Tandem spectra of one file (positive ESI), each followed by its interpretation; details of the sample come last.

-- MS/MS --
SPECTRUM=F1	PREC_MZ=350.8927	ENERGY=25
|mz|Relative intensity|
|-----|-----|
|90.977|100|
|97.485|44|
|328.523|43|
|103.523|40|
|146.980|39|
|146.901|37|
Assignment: Likely inorganic or metal-containing ion. A better scan would help confirm this. RT 1311 s.

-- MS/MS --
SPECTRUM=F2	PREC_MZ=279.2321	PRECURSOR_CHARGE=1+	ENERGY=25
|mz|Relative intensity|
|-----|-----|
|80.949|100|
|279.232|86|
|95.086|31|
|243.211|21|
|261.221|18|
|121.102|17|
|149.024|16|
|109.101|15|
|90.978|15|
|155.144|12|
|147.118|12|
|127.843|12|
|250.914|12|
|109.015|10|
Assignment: The ion is C18H31O2+. A better scan would help confirm this. The spectrum may be mixed. RT 1310 s.

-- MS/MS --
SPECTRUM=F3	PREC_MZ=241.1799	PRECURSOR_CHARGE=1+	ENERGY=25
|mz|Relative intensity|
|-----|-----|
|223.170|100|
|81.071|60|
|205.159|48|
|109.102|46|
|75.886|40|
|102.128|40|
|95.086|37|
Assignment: Best ion formula, uncertain: C14H25O3+. The spectrum may be mixed. RT 1311 s.
Fragment ions: 81.071: C6H9+ | 95.086: C7H11+ | 109.102: C8H13+ | 205.159: C14H21O+ | 223.170: C14H23O2+

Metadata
Source: Homo sapiens
MS platform: Thermo Q Exactive Orbitrap
Sample: a blank or control run
This injection: strain: RCC4; extract: methanol-chloroform lipid extraction; method: positive ion mode; medium: DMEM with 10% fetal bovine serum; material: renal cancer cells; genotype: control shRNA (shNC)
Study: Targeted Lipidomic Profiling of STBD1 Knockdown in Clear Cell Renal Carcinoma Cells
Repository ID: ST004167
